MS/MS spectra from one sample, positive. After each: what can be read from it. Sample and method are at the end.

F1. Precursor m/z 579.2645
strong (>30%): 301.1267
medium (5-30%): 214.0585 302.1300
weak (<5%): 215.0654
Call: Likely formula C13H18N4O3 ([2M+Na]+, ion C26H36N8NaO6+). Another ion of the same compound would help confirm this. Confidence 0.75. Eluted at 2.0 min.

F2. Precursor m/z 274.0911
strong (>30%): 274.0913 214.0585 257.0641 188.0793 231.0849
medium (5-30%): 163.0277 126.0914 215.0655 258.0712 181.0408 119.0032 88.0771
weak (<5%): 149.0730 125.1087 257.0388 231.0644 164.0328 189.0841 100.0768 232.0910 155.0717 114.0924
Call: Tentative composition C10H13N5NaO3+. Confidence 0.59. Eluted at 1.9 min.
Peak assignments: 88.0771 = C4H10NO+; 125.1087 = C7H13N2+; 126.0914 = C7H12NO+; 149.0730 = C8H9N2O+; 214.0585 = C9H9N3NaO2+ (CH4N2O lost); 231.0849 = C9H12N4NaO2+ (HNCO lost); 257.0641 = C10H10N4NaO3+ (NH3 lost); 274.0913 = C10H13N5NaO3+ precursor

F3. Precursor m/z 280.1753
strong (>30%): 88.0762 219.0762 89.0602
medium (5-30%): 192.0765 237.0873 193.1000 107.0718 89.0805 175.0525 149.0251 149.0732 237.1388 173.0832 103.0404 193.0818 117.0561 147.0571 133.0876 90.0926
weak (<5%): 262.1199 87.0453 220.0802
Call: Tentative composition C12H26NO6+. A better scan would help confirm this. Eluted at 1.9 min.

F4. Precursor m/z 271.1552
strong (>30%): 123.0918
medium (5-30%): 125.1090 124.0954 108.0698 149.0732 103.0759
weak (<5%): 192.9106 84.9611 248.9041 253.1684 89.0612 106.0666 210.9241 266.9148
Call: Likely formula C15H18N4O ([M+H]+, ion C15H19N4O+). Confidence 0.85. Eluted at 1.7 min.
Possible structures for C15H18N4O [M+H]+ (probability): 1,3-bis(5-amino-2-methylphenyl)urea, Cc1ccc(N)cc1NC(=O)Nc1cc(N)ccc1C (0.32); 1,3-bis(3-amino-4-methylphenyl)urea, Cc1ccc(NC(=O)Nc2ccc(C)c(N)c2)cc1N (0.12); none of these (0.56)
Peak assignments: 123.0918 = C7H11N2+; 125.1090 = C7H13N2+; 149.0732 = C8H9N2O+

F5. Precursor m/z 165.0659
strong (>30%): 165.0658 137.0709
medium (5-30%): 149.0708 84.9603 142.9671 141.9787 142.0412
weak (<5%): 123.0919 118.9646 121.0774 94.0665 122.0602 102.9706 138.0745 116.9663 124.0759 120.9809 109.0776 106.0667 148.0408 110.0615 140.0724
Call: Tentative composition C8H9N2O2+. Eluted at 1.9 min.

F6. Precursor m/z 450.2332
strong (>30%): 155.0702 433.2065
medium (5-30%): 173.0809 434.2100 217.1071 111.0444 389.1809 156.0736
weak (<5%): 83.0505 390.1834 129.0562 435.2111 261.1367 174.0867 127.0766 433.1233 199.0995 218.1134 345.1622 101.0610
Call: [M+NH4]+ of C20H32O10, probably 1,4,7,14,17,20-hexaoxacyclohexacosane-8,13,21,26-tetrone, O=C1CCCCC(=O)OCCOCCOC(=O)CCCCC(=O)OCCOCCO1. Confidence 0.74. Eluted at 1.7 min.
Possible structures for C20H32O10 [M+NH4]+ (probability): 1,4,7,14,17,20-hexaoxacyclohexacosane-8,13,21,26-tetrone, O=C1CCCCC(=O)OCCOCCOC(=O)CCCCC(=O)OCCOCCO1 (0.74); none of these (0.26)
Peak assignments: 83.0505 = C5H7O+; 111.0444 = C6H7O2+; 389.1809 = C18H29O9+ (C2H7NO lost); 433.2065 = C20H33O10+ (NH3 lost)

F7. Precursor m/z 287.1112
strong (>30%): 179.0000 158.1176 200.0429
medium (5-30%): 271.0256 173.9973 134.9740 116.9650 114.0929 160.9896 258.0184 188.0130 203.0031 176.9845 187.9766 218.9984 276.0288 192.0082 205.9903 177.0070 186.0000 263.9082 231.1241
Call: Tentative composition C12H16N4NaO3+. Another ion of the same compound would help confirm this. Eluted at 1.9 min.

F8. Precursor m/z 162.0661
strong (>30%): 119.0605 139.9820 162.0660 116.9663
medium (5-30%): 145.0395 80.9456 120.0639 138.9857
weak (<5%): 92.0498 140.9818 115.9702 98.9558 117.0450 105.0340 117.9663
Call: Likely formula C8H7N3O ([M+H]+, ion C8H8N3O+). Eluted at 1.9 min.

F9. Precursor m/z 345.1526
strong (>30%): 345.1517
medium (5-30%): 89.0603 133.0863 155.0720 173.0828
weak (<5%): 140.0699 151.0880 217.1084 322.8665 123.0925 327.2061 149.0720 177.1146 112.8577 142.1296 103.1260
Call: Ion formula C16H25O8+; adduct and structure open. A better scan would help confirm this. Confidence 0.93. Eluted at 1.7 min.
Peak assignments: 89.0603 = C4H9O2+; 177.1146 = C8H17O4+; 345.1517 = C16H25O8+ precursor

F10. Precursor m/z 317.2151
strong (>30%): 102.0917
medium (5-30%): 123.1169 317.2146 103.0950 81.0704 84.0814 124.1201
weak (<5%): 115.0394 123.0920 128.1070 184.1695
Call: Likely formula C16H29NO5 ([M+H]+, ion C16H30NO5+). The selected precursor is its M+1 isotope peak. Confidence 0.84. Eluted at 1.7 min.

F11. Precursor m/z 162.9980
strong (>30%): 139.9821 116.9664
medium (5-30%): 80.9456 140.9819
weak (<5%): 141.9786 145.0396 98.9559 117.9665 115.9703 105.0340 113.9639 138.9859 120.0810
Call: Likely inorganic or metal-containing ion. Confidence 0.80. Eluted at 1.6 min.

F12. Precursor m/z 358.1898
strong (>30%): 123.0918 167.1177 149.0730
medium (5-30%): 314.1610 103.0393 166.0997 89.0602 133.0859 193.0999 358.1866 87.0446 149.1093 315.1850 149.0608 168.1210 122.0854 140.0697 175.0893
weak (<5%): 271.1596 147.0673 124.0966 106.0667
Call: Likely formula C18H23N5O3 ([M+H]+, ion C18H24N5O3+). A better scan would help confirm this. Confidence 0.80. Eluted at 1.8 min.
Peak assignments: 87.0446 = C4H7O2+; 103.0393 = C4H7O3+; 106.0667 = C7H8N+; 123.0918 = C7H11N2+; 147.0673 = C7H7N4+; 149.0608 = C9H9O2+; 149.0730 = C8H9N2O+; 149.1093 = C9H13N2+; 167.1177 = C9H15N2O+; 314.1610 = C16H20N5O2+ (C2H4O lost); 315.1850 = C17H23N4O2+ (HNCO lost); 358.1866 = C18H24N5O3+ precursor

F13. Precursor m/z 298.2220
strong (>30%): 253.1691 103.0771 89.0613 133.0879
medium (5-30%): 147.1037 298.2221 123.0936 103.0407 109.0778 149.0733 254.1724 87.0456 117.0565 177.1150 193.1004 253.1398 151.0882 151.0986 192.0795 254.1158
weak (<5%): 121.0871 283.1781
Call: Tentative composition C13H32NO6+. Confidence 0.57. Eluted at 1.8 min.
Peak assignments: 87.0456 = C4H7O2+; 89.0613 = C4H9O2+; 103.0407 = C4H7O3+; 103.0771 = C5H11O2+; 117.0565 = C5H9O3+; 147.1037 = C7H15O3+; 151.0986 = C6H15O4+; 298.2221 = C13H32NO6+ precursor

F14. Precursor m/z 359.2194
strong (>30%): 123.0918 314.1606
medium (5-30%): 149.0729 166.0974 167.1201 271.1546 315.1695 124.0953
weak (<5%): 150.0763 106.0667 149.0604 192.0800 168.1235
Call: Tentative composition C18H27N6O2+. Confidence 0.65. Eluted at 1.7 min.
Peak assignments: 123.0918 = C7H11N2+; 149.0729 = C8H9N2O+; 166.0974 = C8H12N3O+; 167.1201 = C9H15N2O+; 271.1546 = C15H19N4O+ (C3H8N2O lost); 314.1606 = C16H20N5O2+ (C2H7N lost)

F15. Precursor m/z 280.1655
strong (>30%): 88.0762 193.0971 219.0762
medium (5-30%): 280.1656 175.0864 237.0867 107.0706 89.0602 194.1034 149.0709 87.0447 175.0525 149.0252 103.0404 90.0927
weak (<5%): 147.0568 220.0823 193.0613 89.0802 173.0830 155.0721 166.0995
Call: Tentative composition C14H22N3O3+. Confidence 0.52. Eluted at 1.7 min.
Peak assignments: 87.0447 = C4H7O2+; 88.0762 = C4H10NO+; 90.0927 = C4H12NO+; 103.0404 = C4H7O3+; 107.0706 = C4H11O3+; 147.0568 = C8H7N2O+; 149.0252 = C8H5O3+; 149.0709 = C8H9N2O+; 175.0864 = C10H11N2O+; 193.0613 = C9H9N2O3+ (C5H13N lost); 193.0971 = C10H13N2O2+ (C4H9NO lost); 280.1656 = C14H22N3O3+ precursor

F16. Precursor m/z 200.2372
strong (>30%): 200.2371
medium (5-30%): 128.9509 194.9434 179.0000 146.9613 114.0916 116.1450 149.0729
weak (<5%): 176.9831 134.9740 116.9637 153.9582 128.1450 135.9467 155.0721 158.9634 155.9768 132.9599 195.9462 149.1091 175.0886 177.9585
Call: Tentative composition C13H30N+. Eluted at 1.9 min.

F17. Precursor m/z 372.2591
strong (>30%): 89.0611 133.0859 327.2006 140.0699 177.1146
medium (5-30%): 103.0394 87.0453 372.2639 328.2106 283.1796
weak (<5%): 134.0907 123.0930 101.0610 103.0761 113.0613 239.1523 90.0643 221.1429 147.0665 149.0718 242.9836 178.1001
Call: Tentative composition C16H38NO8+. Likely class: Organooxygen compounds. Confidence 0.87. Eluted at 1.9 min.
Peak assignments: 87.0453 = C4H7O2+; 89.0611 = C4H9O2+; 103.0394 = C4H7O3+; 327.2006 = C14H31O8+ (C2H7N lost); 372.2639 = C16H38NO8+ precursor

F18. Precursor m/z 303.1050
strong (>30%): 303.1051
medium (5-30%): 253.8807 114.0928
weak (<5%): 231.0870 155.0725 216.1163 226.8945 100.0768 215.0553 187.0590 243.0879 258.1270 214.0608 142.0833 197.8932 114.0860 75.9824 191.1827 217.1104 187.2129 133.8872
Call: Tentative composition C11H20NaO8+. A better scan would help confirm this. Eluted at 1.6 min.

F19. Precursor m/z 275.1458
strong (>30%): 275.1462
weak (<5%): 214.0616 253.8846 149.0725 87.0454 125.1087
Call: Ion formula C11H24NaO6+; adduct and structure open. Another ion of the same compound would help confirm this. Eluted at 1.7 min.

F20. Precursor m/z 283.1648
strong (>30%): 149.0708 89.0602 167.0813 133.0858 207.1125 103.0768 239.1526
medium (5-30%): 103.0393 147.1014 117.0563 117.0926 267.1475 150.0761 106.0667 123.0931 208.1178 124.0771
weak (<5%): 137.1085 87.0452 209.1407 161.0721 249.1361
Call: Tentative composition C14H23N2O4+. Confidence 0.53. Eluted at 1.8 min.
Peak assignments: 103.0393 = C4H7O3+; 103.0768 = C5H11O2+; 106.0667 = C7H8N+; 117.0563 = C5H9O3+; 117.0926 = C6H13O2+; 123.0931 = C7H11N2+; 124.0771 = C7H10NO+; 147.1014 = C7H15O3+; 149.0708 = C8H9N2O+; 167.0813 = C8H11N2O2+; 207.1125 = C11H15N2O2+ (C3H8O2 lost)

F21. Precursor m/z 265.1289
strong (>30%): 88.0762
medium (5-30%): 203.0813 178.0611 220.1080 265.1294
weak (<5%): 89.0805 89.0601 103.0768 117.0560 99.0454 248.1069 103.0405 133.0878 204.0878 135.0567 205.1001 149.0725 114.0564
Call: Likely formula C12H16N4O3 ([M+H]+, ion C12H17N4O3+). Confidence 0.87. Eluted at 1.8 min.
Possible structures for C12H16N4O3 [M+H]+ (probability): NC(=O)Nc1cccc(NC(=O)N2CCOCC2)c1 (in silico) (0.10); NC(=O)Nc1ccc(NC(=O)N2CCOCC2)cc1 (in silico) (0.03); none of these (0.87)
Peak assignments: 88.0762 = C4H10NO+; 178.0611 = C8H8N3O2+ (C4H9NO lost); 203.0813 = C11H11N2O2+ (CH6N2O lost); 220.1080 = C11H14N3O2+ (CH3NO lost); 265.1294 = C12H17N4O3+ precursor

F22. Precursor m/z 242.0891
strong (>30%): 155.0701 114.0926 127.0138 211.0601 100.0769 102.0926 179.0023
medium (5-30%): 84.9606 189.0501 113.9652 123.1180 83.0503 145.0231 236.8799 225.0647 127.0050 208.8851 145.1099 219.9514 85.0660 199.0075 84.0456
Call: Ion formula C11H13N3NaO2+; adduct and structure open. Another ion of the same compound would help confirm this. Eluted at 1.8 min.

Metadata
Species: Homo sapiens
Instrument: Q Exactive
Preparation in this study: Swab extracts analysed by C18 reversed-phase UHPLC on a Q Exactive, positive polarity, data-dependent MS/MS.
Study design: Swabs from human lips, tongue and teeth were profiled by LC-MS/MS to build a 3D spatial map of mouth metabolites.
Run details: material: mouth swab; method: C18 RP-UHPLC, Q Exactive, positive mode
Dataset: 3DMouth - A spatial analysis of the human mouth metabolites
Tags: Human, Swab, Mouth, Teeth
